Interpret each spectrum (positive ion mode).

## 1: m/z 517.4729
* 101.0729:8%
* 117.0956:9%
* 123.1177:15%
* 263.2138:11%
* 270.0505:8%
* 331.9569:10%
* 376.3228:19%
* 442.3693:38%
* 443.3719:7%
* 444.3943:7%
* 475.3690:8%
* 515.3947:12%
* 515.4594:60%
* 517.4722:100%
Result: Low-mass fragments fit 123.1177 C9H15+. Candidate ion formulas, none certain: C33H61N2O2+ (36% of fragment height). Retention 7.1 min.

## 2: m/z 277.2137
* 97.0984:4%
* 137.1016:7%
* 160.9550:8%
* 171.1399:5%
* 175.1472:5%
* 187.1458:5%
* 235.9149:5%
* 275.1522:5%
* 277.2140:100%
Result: Ion formula C16H30NaO2+; adduct and structure open. Another ion of the same compound would help confirm this. Retention 7.1 min.

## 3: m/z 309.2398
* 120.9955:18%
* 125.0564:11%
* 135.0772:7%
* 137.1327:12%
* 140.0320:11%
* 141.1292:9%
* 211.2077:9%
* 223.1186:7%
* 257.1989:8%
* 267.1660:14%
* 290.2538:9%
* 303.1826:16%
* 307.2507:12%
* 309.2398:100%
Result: Best ion formula, uncertain: C17H34NaO3+. Another ion of the same compound would help confirm this. Retention 6.9 min.

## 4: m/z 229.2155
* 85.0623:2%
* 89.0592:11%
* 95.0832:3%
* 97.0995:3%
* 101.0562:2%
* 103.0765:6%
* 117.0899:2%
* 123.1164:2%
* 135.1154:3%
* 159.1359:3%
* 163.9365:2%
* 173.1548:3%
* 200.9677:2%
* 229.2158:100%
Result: Ion C14H29O2+, likely [M+H]+ of C14H28O2; structure open. Retention 6.9 min.

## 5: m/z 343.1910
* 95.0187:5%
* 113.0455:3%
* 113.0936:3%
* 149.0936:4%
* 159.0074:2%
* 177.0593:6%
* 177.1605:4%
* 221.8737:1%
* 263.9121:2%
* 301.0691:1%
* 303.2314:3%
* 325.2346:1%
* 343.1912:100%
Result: Ion formula C16H32NaO4S+; adduct and structure open. Another ion of the same compound would help confirm this. Retention 7.1 min.

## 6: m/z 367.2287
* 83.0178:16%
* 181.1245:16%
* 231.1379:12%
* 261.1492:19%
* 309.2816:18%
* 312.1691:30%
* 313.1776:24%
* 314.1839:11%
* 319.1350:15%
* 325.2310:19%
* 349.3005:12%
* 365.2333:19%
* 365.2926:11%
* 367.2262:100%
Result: Best ion formula, uncertain: C24H31O3+. This scan alone may not settle the call. Retention 7.0 min.

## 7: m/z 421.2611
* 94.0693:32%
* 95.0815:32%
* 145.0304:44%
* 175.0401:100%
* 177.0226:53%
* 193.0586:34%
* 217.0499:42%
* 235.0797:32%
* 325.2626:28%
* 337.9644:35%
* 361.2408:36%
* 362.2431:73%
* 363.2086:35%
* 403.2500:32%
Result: Neutral losses: H2O to 403.2500, C2H4O2 to 361.2408. Retention 6.9 min.

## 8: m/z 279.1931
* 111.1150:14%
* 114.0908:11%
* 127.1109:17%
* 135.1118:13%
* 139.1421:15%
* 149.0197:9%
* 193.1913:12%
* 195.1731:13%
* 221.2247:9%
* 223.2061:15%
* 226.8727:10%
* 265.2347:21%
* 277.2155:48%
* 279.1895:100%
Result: Neutral losses: C3H2O3 to 193.1913. Retention 7.3 min.

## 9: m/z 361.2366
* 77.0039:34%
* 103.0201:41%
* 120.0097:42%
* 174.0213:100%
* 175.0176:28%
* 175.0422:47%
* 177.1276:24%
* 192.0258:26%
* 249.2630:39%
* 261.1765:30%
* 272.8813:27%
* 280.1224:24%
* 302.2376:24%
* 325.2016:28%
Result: Best ion formula, uncertain: C22H33O4+. This scan alone may not settle the call. Much of the strong signal is not assigned to this ion. Retention 6.8 min.

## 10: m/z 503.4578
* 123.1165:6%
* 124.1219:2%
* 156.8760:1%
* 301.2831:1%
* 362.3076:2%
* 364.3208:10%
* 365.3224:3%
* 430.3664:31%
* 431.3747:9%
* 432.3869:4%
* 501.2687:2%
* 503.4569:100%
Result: Candidate ion formulas, none certain: C32H59N2O2+ (50% of fragment height). The first would be C32H58N2O2 as [M+H]+. If C32H59N2O2+: assigned ions: 430.3664 C28H48NO2+, 364.3208 C23H42NO2+, 362.3076 C23H40NO2+, 301.2831 C17H37N2O2+, 123.1165 C9H15+. Retention 7.2 min.

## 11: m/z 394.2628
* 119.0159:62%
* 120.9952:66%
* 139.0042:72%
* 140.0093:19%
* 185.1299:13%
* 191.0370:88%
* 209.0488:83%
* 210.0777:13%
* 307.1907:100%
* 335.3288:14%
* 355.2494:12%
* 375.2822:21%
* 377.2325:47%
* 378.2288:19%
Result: Best ion formula, uncertain: C19H40NO5S+. Another ion of the same compound would help confirm this. Retention 6.9 min.

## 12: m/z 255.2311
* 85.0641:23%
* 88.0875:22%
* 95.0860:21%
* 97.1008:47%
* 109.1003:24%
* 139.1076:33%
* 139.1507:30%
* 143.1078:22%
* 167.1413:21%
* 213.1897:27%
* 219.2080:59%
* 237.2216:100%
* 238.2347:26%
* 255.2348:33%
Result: Ion C16H31O2+, likely [M+H]+ of C16H30O2; structure open. Retention 7.3 min.

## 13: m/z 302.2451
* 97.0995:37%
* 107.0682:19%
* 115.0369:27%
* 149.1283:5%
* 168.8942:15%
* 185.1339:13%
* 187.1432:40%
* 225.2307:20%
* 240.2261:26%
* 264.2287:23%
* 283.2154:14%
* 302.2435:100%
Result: Ion formula C18H33NNaO+; adduct and structure open. Another ion of the same compound would help confirm this. Much of the strong signal is not assigned to this ion. Retention 6.9 min.

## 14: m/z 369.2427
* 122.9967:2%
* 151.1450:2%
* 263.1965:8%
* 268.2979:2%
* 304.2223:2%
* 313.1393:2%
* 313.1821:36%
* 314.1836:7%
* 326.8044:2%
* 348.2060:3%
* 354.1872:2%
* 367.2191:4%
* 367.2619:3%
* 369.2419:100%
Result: Best ion formula, uncertain: C19H38NaO3S+. Another ion of the same compound would help confirm this. Retention 7.0 min.
Peak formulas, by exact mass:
369.2419: C19H38NaO3S+ precursor
313.1821: C15H30NaO3S+ loss of C4H8
263.1965: C15H28NaO2+

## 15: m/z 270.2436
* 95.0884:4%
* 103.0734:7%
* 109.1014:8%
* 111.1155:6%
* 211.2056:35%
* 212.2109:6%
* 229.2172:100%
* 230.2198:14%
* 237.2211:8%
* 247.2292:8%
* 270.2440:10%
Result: Best ion formula, uncertain: C16H32NO2+. Retention 6.9 min.
Peak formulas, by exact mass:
270.2440: C16H32NO2+ precursor
229.2172: C14H29O2+ loss of C2H3N
211.2056: C14H27O+ loss of C2H5NO
109.1014: C8H13+

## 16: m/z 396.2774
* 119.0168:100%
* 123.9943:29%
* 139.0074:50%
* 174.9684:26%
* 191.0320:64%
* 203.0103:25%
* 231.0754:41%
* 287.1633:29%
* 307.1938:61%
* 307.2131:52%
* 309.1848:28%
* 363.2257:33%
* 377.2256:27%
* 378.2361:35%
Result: Best ion formula, uncertain: C22H38NO5+. This scan alone may not settle the call. Much of the strong signal is not assigned to this ion. Retention 6.8 min.

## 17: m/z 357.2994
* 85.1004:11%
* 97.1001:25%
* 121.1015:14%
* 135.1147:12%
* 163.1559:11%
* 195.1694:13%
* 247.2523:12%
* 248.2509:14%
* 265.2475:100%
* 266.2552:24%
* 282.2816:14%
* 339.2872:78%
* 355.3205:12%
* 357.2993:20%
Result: Ion formula C21H41O4+; adduct and structure open. Retention 7.3 min.

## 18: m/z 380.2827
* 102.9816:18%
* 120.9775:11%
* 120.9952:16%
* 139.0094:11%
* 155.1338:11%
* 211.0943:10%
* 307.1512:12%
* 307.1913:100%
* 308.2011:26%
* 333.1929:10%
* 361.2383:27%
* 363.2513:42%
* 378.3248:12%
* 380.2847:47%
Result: Best ion formula, uncertain: C19H42NO4S+. Another ion of the same compound would help confirm this. Retention 7.3 min.

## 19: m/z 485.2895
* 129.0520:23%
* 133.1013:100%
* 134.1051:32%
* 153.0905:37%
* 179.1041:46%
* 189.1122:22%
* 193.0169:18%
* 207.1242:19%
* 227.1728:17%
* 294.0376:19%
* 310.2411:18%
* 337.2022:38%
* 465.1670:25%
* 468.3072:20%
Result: Best ion formula, uncertain: C29H41O6+. This scan alone may not settle the call. Much of the strong signal is not assigned to this ion. Retention 6.8 min.

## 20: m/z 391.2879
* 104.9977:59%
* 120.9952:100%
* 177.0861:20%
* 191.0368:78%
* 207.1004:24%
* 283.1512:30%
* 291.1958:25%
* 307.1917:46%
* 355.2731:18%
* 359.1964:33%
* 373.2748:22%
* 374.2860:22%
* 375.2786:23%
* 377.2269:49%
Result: Best ion formula, uncertain: C21H43O4S+. Retention 6.9 min.

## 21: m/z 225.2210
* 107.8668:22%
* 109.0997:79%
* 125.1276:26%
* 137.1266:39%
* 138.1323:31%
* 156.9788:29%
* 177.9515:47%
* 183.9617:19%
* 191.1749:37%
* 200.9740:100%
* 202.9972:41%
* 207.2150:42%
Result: Best ion formula, uncertain: C15H29O+. This scan alone may not settle the call. Much of the strong signal is not assigned to this ion. Retention 7.1 min.

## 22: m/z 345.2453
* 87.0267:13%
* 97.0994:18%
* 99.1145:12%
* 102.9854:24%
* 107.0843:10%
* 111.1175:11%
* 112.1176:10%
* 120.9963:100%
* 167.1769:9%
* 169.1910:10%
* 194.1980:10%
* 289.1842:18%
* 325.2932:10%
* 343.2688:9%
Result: Low-mass fragments fit 111.1175 C8H15+. Candidate ion formulas, none certain: C19H37O3S+ (48% of fragment height). Retention 7.0 min.

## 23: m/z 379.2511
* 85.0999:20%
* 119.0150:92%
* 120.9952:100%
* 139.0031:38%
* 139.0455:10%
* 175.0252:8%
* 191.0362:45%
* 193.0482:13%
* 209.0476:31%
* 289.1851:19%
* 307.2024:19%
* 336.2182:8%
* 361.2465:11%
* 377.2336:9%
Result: Candidate ion formulas, none certain: C19H39O5S+ (52% of fragment height). Retention 6.8 min.

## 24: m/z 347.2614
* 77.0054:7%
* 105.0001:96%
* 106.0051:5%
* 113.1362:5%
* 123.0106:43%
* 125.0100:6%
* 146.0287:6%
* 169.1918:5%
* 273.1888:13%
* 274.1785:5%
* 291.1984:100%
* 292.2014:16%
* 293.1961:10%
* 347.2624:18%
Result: Ion C19H39O3S+, likely [M+H]+ of C19H38O3S; structure open. Retention 7.0 min.
Peak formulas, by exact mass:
347.2624: C19H39O3S+ precursor
291.1984: C15H31O3S+ loss of C4H8
273.1888: C15H29O2S+ loss of C4H10O
123.0106: C3H7O3S+
105.0001: C3H5O2S+
77.0054: C2H5OS+

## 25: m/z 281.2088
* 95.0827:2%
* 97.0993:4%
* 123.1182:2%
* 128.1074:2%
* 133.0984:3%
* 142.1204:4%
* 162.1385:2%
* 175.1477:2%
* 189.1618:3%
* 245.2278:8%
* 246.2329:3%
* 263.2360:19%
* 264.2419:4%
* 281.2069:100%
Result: Ion formula C15H30NaO3+; adduct and structure open. Another ion of the same compound would help confirm this. Retention 6.9 min.

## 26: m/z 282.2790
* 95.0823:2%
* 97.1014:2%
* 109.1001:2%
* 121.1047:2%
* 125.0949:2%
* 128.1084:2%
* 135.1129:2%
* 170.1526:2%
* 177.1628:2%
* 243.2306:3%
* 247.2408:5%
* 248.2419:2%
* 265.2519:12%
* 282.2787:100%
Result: Probably FA 18:1 amide, C18H35NO, as [M+H]+. Retention 7.2 min.
Peak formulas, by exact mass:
282.2787: C18H36NO+ precursor
265.2519: C18H33O+ loss of NH3
247.2408: C18H31+ loss of H2O + NH3
125.0949: C8H13O+
109.1001: C8H13+
97.1014: C7H13+

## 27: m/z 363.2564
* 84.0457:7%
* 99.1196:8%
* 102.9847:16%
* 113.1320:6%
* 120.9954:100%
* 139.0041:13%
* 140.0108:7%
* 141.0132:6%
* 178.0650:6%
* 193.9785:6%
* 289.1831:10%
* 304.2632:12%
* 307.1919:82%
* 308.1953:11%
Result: Ion C19H39O4S+, likely [M+H]+ of C19H38O4S; structure open. Retention 7.3 min.
Peak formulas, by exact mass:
307.1919: C15H31O4S+ loss of C4H8
289.1831: C15H29O3S+ loss of C4H10O
120.9954: C3H5O3S+
113.1320: C8H17+
102.9847: C3H3O2S+

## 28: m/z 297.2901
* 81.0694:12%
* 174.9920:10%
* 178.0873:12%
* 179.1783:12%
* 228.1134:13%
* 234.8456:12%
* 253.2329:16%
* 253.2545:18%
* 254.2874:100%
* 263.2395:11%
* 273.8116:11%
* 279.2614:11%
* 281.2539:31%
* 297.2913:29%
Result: Best ion formula, uncertain: C18H37N2O+. This scan alone may not settle the call. Much of the strong signal is not assigned to this ion. Retention 7.0 min.

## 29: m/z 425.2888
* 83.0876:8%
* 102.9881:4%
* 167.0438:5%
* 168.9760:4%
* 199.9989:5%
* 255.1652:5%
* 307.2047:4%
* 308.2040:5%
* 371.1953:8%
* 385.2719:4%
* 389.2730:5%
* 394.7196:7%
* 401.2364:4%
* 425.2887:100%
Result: Best ion formula, uncertain: C22H42NaO6+. Another ion of the same compound would help confirm this. Retention 7.2 min.

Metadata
Organism or sample type: Homo sapiens
Mass spectrometer: maXis
Sample: clinical group: healthy, caries free; material: saliva; method: C18 reverse phase, ESI positive, maXis; extract: methanol-water (4:1); dentition stage: Mixed
Title: Children Saliva
Repository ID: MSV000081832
